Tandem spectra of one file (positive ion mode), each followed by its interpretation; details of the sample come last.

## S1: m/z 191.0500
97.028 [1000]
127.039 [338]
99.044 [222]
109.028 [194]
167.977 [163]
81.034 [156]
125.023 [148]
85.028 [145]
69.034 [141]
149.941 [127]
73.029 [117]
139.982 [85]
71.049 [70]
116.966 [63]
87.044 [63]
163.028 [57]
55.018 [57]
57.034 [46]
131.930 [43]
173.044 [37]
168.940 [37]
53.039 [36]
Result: Low-mass fragments fit 127.039 C6H7O3+, 99.044 C5H7O2+, 97.028 C5H5O2+, 87.044 C4H7O2+, 85.028 C4H5O2+, 81.034 C5H5O+, 73.029 C3H5O2+, 71.049 C4H7O+, 69.034 C4H5O+, 55.018 C3H3O+. Retention 11 s.

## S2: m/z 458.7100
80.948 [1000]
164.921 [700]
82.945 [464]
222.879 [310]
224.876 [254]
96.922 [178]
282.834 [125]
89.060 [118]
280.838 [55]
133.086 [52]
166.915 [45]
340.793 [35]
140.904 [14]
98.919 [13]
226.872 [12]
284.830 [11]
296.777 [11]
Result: Reads as inorganic or metal-containing ion. Retention 19 s.

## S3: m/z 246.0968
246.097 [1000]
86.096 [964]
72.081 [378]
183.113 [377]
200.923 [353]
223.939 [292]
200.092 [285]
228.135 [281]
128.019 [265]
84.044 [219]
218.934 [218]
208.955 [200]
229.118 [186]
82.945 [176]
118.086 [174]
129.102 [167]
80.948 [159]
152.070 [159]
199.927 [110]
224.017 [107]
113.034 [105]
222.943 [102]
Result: Best ion formula, uncertain: C10H16NO6+. Retention 22 s.

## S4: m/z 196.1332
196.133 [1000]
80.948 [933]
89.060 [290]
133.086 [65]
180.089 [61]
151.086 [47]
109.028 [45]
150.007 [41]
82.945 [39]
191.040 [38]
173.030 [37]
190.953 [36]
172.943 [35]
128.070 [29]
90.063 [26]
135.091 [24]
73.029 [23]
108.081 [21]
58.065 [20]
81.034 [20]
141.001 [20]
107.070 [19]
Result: Best ion formula, uncertain: C11H18NO2+. Retention 25 s.

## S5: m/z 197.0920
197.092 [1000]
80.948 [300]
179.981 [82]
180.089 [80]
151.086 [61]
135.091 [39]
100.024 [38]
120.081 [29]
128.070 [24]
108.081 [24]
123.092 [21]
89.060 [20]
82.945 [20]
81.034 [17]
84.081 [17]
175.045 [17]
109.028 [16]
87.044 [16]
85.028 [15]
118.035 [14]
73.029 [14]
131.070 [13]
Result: Best ion formula, uncertain: C9H13N2O3+. Retention 27 s.

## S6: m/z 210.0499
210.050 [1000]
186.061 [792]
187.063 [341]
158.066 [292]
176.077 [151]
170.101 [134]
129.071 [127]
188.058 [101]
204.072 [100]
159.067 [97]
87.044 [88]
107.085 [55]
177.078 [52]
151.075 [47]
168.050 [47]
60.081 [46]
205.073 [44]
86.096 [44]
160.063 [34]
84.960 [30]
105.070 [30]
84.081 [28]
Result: Low-mass fragments fit 87.044 C4H7O2+. Retention 30 s.

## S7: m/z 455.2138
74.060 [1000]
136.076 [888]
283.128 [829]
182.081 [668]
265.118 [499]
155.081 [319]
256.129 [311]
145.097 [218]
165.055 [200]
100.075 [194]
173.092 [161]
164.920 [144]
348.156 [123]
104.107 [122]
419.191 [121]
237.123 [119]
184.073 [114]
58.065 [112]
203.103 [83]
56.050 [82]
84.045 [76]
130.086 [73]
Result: Best ion formula, uncertain: C20H31N4O8+. Retention 34 s.
Peaks:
419.191 = C20H27N4O6+ (loss of 2 H2O)
348.156 = C17H22N3O5+
283.128 = C13H19N2O5+
265.118 = C13H17N2O4+
256.129 = C11H18N3O4+
237.123 = C12H17N2O3+
203.103 = C8H15N2O4+
184.073 = C9H12O4+•
182.081 = C9H12NO3+
173.092 = C7H13N2O3+
165.055 = C9H9O3+
155.081 = C7H11N2O2+
145.097 = C6H13N2O2+
136.076 = C8H10NO+
130.086 = C6H12NO2+
104.107 = C5H14NO+
100.075 = C5H10NO+
84.045 = C4H6NO+
74.060 = C3H8NO+
58.065 = C3H8N+
56.050 = C3H6N+
Structure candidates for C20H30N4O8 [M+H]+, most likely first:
CC(NC(=O)C(N)C(C)O)C(=O)NC(C(=O)NC(Cc1ccc(O)cc1)C(=O)O)C(C)O (in silico) 0.04
CC(NC(=O)C(NC(=O)C(N)C(C)O)C(C)O)C(=O)NC(Cc1ccc(O)cc1)C(=O)O (in silico) 0.03
CC(N)C(=O)NC(C(=O)NC(C(=O)NC(Cc1ccc(O)cc1)C(=O)O)C(C)O)C(C)O (in silico) 0.03
something else 0.90

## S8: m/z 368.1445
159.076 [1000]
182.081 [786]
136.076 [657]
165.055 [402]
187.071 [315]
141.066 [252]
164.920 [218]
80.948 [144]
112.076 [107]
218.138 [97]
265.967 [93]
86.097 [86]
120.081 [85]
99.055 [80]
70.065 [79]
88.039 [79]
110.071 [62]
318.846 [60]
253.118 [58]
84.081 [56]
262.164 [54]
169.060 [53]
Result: Likely Asp-Ala-Tyr, CC(NC(=O)C(N)CC(=O)O)C(=O)NC(Cc1ccc(O)cc1)C(=O)O or a close isomer (C16H21N3O7, [M+H]+). Retention 34 s.
Peaks:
253.118 = C12H17N2O4+
187.071 = C7H11N2O4+
182.081 = C9H12NO3+
169.060 = C7H9N2O3+
165.055 = C9H9O3+
159.076 = C6H11N2O3+
141.066 = C6H9N2O2+
136.076 = C8H10NO+
120.081 = C8H10N+
112.076 = C6H10NO+
110.071 = C5H8N3+
99.055 = C4H7N2O+
88.039 = C3H6NO2+
86.097 = C5H12N+
84.081 = C5H10N+
70.065 = C4H8N+
Structure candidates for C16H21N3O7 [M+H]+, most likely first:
Asp-Ala-Tyr, CC(NC(=O)C(N)CC(=O)O)C(=O)NC(Cc1ccc(O)cc1)C(=O)O 0.71
something else 0.29

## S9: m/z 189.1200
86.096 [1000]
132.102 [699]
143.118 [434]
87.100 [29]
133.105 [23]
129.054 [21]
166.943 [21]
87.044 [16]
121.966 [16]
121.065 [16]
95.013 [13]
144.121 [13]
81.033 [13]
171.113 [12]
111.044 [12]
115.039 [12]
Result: Not annotated. Retention 39 s.

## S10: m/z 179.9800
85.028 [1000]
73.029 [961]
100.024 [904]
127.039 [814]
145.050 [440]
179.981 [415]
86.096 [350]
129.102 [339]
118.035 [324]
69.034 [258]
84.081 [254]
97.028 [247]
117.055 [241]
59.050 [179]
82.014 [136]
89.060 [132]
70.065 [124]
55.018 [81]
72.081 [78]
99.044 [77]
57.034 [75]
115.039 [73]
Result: Mass differences fit SO3 to 100.024. Retention 40 s.

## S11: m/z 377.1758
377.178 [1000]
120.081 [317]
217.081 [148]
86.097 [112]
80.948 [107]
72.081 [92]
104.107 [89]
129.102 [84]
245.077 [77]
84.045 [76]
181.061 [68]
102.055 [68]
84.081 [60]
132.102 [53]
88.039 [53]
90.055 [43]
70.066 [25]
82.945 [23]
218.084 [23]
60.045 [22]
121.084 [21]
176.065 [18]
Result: Low-mass fragments fit 132.102 C6H14NO2+, 129.102 C6H13N2O+, 120.081 C8H10N+, 104.107 C5H14NO+, 102.055 C4H8NO2+, 90.055 C3H8NO2+, 88.039 C3H6NO2+, 86.097 C5H12N+, 84.081 C5H10N+, 84.045 C4H6NO+, 72.081 C4H10N+, 70.066 C4H8N+, 60.045 C2H6NO+. Commonly read as 120.081 (phenylalanine immonium), 104.107 (choline), 86.097 (leucine or isoleucine immonium), though other structures fit. Retention 64 s.

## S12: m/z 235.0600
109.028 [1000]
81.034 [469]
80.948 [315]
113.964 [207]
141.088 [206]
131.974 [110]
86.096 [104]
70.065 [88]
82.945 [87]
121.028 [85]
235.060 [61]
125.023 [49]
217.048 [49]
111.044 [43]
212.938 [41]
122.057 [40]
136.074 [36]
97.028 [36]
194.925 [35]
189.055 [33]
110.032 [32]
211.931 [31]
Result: Low-mass fragments fit 109.028 C6H5O2+, 86.096 C5H12N+, 81.034 C5H5O+, 70.065 C4H8N+. Retention 64 s.

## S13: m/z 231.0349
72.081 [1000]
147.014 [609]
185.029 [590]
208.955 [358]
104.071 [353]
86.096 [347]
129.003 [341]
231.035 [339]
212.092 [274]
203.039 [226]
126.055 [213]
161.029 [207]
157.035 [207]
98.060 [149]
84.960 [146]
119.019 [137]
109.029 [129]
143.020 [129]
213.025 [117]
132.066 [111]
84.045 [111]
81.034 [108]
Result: Mass differences fit H2O to 213.025, CO to 203.039, CH2O2 to 185.029, C2H2O3 to 157.035. Retention 75 s.

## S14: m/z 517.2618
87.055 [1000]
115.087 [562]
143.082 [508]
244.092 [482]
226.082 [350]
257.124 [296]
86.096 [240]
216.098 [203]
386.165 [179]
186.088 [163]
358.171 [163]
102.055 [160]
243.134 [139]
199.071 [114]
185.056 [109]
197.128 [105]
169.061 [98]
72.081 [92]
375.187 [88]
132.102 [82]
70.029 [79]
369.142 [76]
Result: Best ion formula, uncertain: C21H37N6O9+. Retention 76 s.
Peaks:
386.165 = C15H24N5O7+
375.187 = C15H27N4O7+
358.171 = C14H24N5O6+
244.092 = C9H14N3O5+
243.134 = C11H19N2O4+
226.082 = C9H12N3O4+
216.098 = C8H14N3O4+
199.071 = C8H11N2O4+
197.128 = C10H17N2O2+
186.088 = C7H12N3O3+
185.056 = C7H9N2O4+
169.061 = C7H9N2O3+
143.082 = C6H11N2O2+
132.102 = C6H14NO2+
115.087 = C5H11N2O+
102.055 = C4H8NO2+
87.055 = C3H7N2O+
86.096 = C5H12N+
72.081 = C4H10N+
70.029 = C3H4NO+

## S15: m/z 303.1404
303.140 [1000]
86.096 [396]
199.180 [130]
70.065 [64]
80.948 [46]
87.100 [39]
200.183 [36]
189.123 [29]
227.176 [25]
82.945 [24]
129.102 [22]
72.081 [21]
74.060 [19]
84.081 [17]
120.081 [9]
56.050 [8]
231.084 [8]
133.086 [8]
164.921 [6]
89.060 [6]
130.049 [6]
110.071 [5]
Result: Low-mass fragments fit 86.096 C5H12N+, 72.081 C4H10N+, 70.065 C4H8N+. Commonly read as 86.096 (leucine or isoleucine immonium), 70.065 (proline immonium), though other structures fit. Retention 79 s.

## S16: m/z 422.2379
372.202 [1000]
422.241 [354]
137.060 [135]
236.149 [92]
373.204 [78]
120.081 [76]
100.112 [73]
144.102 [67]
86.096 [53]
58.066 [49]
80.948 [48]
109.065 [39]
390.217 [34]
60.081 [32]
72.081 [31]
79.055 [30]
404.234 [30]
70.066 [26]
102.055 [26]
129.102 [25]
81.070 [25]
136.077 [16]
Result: Formula candidates: C19H36NO9+ (80% of fragment height). If C19H36NO9+: fragment formulas: 372.202 C18H30NO7+, 236.149 C10H22NO5+, 137.060 C8H9O2+. Retention 79 s.

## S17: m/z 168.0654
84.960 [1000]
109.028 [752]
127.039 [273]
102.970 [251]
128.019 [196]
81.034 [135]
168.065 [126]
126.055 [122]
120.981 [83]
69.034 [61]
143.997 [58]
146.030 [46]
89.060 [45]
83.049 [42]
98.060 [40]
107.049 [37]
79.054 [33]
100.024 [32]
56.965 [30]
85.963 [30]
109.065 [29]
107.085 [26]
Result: Ion formula C8H10NO3+; adduct and structure open. Much of the strong signal is not assigned to this ion. Retention 90 s.

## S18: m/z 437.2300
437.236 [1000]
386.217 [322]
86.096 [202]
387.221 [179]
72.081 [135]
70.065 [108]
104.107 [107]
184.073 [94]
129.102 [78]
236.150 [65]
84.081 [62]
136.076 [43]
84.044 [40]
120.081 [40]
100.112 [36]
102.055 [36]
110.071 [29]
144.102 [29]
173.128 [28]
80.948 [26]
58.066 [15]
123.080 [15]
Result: Low-mass fragments fit 173.128 C8H17N2O2+, 144.102 C7H14NO2+, 136.076 C8H10NO+, 129.102 C6H13N2O+, 120.081 C8H10N+, 110.071 C5H8N3+, 104.107 C5H14NO+, 102.055 C4H8NO2+, 100.112 C6H14N+, 86.096 C5H12N+, 84.081 C5H10N+, 84.044 C4H6NO+, 72.081 C4H10N+, 70.065 C4H8N+. Commonly read as 104.107 (choline), 84.081 (lysine or pipecolate immonium), 70.065 (proline immonium), though other structures fit. Retention 92 s.

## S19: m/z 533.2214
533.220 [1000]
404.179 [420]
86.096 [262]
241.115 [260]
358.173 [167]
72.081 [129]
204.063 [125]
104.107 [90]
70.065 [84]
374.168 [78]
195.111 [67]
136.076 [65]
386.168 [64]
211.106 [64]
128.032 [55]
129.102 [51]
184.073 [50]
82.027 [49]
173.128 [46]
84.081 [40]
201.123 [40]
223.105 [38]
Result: Best ion formula, uncertain: C23H34N4NaO9+. Retention 97 s.
Peaks:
533.220 = C23H34N4NaO9+ (precursor)
404.179 = C18H27N3NaO6+
386.168 = C18H25N3NaO5+
374.168 = C17H25N3NaO5+
358.173 = C17H25N3NaO4+
241.115 = C9H18N2NaO4+
223.105 = C9H16N2NaO3+
211.106 = C8H16N2NaO3+
204.063 = C9H11NNaO3+
201.123 = C9H17N2O3+
195.111 = C8H16N2NaO2+
184.073 = C10H11NNaO+
173.128 = C8H17N2O2+
136.076 = C8H10NO+
129.102 = C6H13N2O+
128.032 = C3H7NNaO3+
104.107 = C5H14NO+
86.096 = C5H12N+
84.081 = C5H10N+
82.027 = C2H5NNaO+
72.081 = C4H10N+
70.065 = C4H8N+

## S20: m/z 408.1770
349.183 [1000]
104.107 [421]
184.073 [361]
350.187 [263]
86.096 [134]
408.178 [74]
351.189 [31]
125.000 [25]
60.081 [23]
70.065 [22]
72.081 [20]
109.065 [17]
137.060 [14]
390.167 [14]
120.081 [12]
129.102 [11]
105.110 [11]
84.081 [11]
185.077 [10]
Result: Low-mass fragments fit 104.107 C5H14NO+, 86.096 C5H12N+. Commonly read as 104.107 (choline), though other structures fit. Retention 100 s.

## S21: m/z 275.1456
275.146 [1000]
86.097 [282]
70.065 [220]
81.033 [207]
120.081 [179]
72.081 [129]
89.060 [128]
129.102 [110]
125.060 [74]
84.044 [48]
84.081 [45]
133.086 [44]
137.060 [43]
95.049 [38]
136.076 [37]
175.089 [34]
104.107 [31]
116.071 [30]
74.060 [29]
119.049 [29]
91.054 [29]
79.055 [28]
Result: Low-mass fragments fit 95.049 C6H7O+, 91.054 C7H7+, 89.060 C4H9O2+, 81.033 C5H5O+, 79.055 C6H7+, 74.060 C3H8NO+, 72.081 C4H10N+, 70.065 C4H8N+. Commonly read as 89.060 (polyethylene glycol unit), 70.065 (proline immonium), though other structures fit. Retention 100 s.

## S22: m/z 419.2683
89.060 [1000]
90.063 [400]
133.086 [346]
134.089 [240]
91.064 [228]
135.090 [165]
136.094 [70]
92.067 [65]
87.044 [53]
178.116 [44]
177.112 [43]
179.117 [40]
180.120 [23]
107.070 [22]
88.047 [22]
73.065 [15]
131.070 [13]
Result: Low-mass fragments fit 89.060 C4H9O2+, 87.044 C4H7O2+. Commonly read as 89.060 (polyethylene glycol unit), though other structures fit. Retention 112 s.

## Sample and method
Source given for the study: environmental samples
Acquired on: Q Exactive
Preparation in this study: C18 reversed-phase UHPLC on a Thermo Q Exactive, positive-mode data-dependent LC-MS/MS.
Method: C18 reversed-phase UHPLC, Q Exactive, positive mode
Data set: EMP 500 Metabolomics
